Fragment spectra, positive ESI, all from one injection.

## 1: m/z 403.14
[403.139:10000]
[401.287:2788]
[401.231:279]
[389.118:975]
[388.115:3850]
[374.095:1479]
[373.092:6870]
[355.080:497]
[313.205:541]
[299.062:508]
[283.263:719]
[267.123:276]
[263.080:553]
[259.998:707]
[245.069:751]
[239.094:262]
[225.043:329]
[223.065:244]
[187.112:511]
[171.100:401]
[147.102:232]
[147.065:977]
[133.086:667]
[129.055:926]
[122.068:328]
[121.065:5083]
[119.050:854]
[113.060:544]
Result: By mass alone: 133.086 C6H13O3+, 129.055 C6H9O3+, 121.065 C8H9O+, 113.060 C6H9O2+. It comes off at 16.4 min.

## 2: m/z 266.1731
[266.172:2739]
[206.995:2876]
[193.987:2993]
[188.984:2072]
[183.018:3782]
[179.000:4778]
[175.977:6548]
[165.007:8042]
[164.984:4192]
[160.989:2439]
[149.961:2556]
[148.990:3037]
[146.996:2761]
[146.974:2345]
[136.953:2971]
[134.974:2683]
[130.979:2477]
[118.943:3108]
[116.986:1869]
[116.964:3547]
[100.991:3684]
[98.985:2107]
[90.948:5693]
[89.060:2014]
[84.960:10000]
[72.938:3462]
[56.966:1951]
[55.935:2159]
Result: By mass alone: 89.060 C4H9O2+. Possible markers: 89.060 (polyethylene glycol unit). It comes off at 16.4 min.

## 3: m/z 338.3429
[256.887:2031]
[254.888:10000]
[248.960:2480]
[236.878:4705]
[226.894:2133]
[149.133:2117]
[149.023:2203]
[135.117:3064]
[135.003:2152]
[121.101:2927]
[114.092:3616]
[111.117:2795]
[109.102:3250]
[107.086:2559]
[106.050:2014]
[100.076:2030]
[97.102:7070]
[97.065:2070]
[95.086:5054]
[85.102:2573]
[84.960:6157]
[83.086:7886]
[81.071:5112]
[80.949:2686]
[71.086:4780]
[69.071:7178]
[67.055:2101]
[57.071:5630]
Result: By mass alone: 135.117 C10H15+, 121.101 C9H13+, 114.092 C6H12NO+, 111.117 C8H15+, 109.102 C8H13+, 107.086 C8H11+, 106.050 C3H8NO3+, 100.076 C5H10NO+, 97.102 C7H13+, 97.065 C6H9O+, 95.086 C7H11+, 85.102 C6H13+, 83.086 C6H11+, 81.071 C6H9+, 71.086 C5H11+, 69.071 C5H9+, 67.055 C5H7+. It comes off at 16.4 min.

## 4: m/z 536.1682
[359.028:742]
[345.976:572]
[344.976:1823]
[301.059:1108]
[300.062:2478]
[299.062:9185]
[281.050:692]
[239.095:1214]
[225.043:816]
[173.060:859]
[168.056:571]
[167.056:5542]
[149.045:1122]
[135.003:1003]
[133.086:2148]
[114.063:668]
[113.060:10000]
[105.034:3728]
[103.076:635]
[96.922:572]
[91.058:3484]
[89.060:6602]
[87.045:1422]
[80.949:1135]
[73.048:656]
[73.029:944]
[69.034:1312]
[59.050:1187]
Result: By mass alone: 149.045 C5H9O5+, 133.086 C6H13O3+, 113.060 C6H9O2+, 103.076 C5H11O2+, 89.060 C4H9O2+, 87.045 C4H7O2+, 73.029 C3H5O2+, 69.034 C4H5O+, 59.050 C3H7O+. Possible markers: 133.086 (polyethylene glycol unit), 89.060 (polyethylene glycol unit). It comes off at 16.4 min.

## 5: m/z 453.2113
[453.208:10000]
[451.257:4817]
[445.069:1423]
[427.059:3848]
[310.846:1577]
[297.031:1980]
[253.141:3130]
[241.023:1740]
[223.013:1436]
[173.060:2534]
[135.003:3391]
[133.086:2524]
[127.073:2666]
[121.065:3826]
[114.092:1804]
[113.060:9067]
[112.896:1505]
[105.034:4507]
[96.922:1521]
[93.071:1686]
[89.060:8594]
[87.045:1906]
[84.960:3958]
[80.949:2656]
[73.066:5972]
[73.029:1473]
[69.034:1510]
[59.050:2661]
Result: By mass alone: 133.086 C6H13O3+, 121.065 C8H9O+, 114.092 C6H12NO+, 113.060 C6H9O2+, 93.071 C7H9+, 89.060 C4H9O2+, 87.045 C4H7O2+, 73.066 C4H9O+, 73.029 C3H5O2+, 69.034 C4H5O+. Possible markers: 133.086 (polyethylene glycol unit), 89.060 (polyethylene glycol unit). It comes off at 16.4 min.

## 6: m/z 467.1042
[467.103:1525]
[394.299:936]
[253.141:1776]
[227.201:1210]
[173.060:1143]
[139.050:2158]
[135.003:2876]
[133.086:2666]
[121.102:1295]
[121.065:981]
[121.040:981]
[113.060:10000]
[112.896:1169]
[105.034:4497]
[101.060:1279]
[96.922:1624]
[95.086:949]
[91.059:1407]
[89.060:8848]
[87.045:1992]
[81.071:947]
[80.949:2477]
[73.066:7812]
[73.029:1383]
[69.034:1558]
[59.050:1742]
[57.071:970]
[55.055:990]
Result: By mass alone: 139.050 C6H7N2O2+, 133.086 C6H13O3+, 121.102 C9H13+, 121.065 C8H9O+, 113.060 C6H9O2+, 101.060 C5H9O2+, 95.086 C7H11+, 89.060 C4H9O2+, 87.045 C4H7O2+, 81.071 C6H9+, 73.066 C4H9O+, 73.029 C3H5O2+, 69.034 C4H5O+, 59.050 C3H7O+. Possible markers: 133.086 (polyethylene glycol unit), 89.060 (polyethylene glycol unit). It comes off at 16.4 min.

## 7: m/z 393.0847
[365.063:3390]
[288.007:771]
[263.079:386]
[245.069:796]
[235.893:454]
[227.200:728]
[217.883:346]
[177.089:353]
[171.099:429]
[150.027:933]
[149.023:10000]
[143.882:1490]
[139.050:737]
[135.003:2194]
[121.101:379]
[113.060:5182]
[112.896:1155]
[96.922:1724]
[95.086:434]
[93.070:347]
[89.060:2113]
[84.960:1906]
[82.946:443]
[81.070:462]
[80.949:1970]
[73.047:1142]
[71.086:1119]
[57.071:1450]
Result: By mass alone: 139.050 C6H7N2O2+, 113.060 C6H9O2+, 89.060 C4H9O2+, 71.086 C5H11+. Possible markers: 89.060 (polyethylene glycol unit). It comes off at 16.4 min.

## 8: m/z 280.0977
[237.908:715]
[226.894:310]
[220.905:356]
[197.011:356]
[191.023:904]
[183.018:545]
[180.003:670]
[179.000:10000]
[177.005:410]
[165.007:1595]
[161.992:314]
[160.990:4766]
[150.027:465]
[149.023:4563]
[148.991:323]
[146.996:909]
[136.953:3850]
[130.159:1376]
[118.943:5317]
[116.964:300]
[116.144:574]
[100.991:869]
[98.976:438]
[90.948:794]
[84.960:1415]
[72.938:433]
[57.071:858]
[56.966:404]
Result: By mass alone: 116.144 C7H18N+. It comes off at 16.4 min.

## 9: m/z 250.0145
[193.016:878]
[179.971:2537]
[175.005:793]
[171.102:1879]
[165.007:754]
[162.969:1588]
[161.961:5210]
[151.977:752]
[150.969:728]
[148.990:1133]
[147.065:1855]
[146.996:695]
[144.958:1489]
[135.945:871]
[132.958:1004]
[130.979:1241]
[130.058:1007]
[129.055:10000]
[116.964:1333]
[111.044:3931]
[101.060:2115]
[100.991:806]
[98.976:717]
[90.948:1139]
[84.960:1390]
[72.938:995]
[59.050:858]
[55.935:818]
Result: Reads as iron adduct ion (FeC8H10N4O2+). Confidence 0.82. It comes off at 16.4 min.

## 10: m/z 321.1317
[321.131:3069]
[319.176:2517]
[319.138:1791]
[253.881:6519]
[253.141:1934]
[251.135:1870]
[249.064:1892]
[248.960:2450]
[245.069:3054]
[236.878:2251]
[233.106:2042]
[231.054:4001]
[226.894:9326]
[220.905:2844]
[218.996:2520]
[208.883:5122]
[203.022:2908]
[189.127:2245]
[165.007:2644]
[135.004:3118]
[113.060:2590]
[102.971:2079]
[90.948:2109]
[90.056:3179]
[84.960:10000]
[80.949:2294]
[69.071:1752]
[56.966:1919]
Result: By mass alone: 113.060 C6H9O2+, 90.056 C3H8NO2+, 69.071 C5H9+. It comes off at 16.4 min.

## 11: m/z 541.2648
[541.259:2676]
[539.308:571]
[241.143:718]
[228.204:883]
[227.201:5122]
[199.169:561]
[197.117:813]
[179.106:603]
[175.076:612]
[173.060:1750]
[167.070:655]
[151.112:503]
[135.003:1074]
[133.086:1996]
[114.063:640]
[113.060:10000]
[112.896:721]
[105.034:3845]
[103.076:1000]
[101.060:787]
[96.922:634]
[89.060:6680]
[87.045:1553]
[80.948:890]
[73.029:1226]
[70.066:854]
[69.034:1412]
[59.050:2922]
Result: By mass alone: 133.086 C6H13O3+, 113.060 C6H9O2+, 103.076 C5H11O2+, 101.060 C5H9O2+, 89.060 C4H9O2+, 87.045 C4H7O2+, 73.029 C3H5O2+, 70.066 C4H8N+, 69.034 C4H5O+, 59.050 C3H7O+. Possible markers: 133.086 (polyethylene glycol unit), 89.060 (polyethylene glycol unit). It comes off at 16.5 min.

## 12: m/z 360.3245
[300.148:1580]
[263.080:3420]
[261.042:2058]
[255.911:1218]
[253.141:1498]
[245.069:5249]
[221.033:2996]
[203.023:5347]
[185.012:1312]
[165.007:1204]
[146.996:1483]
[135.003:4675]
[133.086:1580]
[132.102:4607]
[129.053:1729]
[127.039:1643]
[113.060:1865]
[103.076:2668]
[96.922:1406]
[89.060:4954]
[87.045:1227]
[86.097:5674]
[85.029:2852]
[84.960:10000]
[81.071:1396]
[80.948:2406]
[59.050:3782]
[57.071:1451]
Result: By mass alone: 132.102 C6H14NO2+, 127.039 C6H7O3+, 113.060 C6H9O2+, 103.076 C5H11O2+, 89.060 C4H9O2+, 87.045 C4H7O2+, 86.097 C5H12N+, 85.029 C4H5O2+, 81.071 C6H9+, 59.050 C3H7O+. Possible markers: 89.060 (polyethylene glycol unit), 86.097 (leucine or isoleucine immonium). It comes off at 16.5 min.

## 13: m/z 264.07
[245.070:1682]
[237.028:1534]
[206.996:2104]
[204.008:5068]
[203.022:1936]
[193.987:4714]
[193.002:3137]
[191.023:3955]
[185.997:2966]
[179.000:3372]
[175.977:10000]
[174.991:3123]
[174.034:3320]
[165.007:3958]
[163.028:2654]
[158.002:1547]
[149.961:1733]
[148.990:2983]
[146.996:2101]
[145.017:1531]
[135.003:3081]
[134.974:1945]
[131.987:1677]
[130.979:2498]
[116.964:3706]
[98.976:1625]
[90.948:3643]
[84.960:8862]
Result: Reads as iron adduct ion (FeC7H20N4OS+). Confidence 0.83. It comes off at 16.5 min.

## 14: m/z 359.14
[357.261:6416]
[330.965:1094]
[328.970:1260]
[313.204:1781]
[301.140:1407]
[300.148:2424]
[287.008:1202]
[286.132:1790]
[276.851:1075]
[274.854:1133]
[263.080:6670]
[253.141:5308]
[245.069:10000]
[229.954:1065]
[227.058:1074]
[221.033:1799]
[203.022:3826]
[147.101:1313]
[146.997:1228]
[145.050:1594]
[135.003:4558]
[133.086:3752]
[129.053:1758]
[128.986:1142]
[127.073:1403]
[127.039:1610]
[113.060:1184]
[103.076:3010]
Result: By mass alone: 127.039 C6H7O3+, 113.060 C6H9O2+, 103.076 C5H11O2+. It comes off at 16.5 min.

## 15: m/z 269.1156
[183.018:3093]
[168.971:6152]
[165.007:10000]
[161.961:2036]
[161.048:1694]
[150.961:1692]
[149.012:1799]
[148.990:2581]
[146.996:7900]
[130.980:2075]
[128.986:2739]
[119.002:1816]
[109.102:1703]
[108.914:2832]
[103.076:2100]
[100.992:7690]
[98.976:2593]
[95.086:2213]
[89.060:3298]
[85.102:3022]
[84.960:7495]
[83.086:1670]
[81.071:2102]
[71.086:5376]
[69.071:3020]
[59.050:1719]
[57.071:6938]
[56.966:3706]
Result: By mass alone: 109.102 C8H13+, 103.076 C5H11O2+, 95.086 C7H11+, 89.060 C4H9O2+, 85.102 C6H13+, 83.086 C6H11+, 81.071 C6H9+, 71.086 C5H11+, 69.071 C5H9+. Possible markers: 89.060 (polyethylene glycol unit). It comes off at 16.5 min.

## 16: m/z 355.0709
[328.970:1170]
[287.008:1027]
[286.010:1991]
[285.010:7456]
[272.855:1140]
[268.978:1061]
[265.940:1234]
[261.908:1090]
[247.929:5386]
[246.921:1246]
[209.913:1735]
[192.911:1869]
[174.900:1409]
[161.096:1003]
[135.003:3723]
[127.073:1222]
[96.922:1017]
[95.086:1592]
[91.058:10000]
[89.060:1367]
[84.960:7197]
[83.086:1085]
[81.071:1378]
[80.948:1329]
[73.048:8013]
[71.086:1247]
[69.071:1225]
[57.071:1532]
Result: By mass alone: 95.086 C7H11+, 89.060 C4H9O2+, 83.086 C6H11+, 81.071 C6H9+, 71.086 C5H11+, 69.071 C5H9+. It comes off at 16.5 min.

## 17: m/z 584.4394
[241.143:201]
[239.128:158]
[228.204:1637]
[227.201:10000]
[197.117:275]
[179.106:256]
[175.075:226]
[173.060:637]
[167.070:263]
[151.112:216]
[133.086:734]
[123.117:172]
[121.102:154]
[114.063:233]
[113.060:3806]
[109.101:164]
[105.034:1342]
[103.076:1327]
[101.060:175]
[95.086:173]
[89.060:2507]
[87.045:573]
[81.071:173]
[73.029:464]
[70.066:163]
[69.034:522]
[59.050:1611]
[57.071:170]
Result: By mass alone: 133.086 C6H13O3+, 113.060 C6H9O2+, 103.076 C5H11O2+, 89.060 C4H9O2+, 87.045 C4H7O2+, 69.034 C4H5O+, 59.050 C3H7O+. Possible markers: 89.060 (polyethylene glycol unit). It comes off at 16.5 min.

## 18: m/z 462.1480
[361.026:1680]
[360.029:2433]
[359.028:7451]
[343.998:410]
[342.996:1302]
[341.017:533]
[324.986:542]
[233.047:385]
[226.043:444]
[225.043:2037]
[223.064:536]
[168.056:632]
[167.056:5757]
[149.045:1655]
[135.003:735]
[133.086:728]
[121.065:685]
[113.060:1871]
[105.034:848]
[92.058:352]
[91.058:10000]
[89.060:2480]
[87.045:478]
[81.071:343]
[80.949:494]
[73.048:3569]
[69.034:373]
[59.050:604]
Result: Reads as siloxane background ion. Confidence 0.95. It comes off at 16.5 min.

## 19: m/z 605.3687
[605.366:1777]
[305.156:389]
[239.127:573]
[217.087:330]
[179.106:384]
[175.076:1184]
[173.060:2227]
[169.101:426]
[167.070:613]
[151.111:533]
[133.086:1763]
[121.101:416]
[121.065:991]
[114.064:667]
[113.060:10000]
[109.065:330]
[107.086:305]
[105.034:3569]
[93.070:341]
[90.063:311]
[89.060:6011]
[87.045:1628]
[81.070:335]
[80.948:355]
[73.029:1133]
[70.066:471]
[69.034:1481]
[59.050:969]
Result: By mass alone: 133.086 C6H13O3+, 121.065 C8H9O+, 113.060 C6H9O2+, 89.060 C4H9O2+, 87.045 C4H7O2+, 73.029 C3H5O2+, 69.034 C4H5O+, 59.050 C3H7O+. Possible markers: 133.086 (polyethylene glycol unit), 89.060 (polyethylene glycol unit). It comes off at 16.5 min.

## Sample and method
Organism or sample type: Theonella swinhoei
Mass spectrometer: Q Exactive
Preparation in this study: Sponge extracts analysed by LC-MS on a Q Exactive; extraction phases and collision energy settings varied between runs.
Study: Theonella swinhoei (white chemotype)
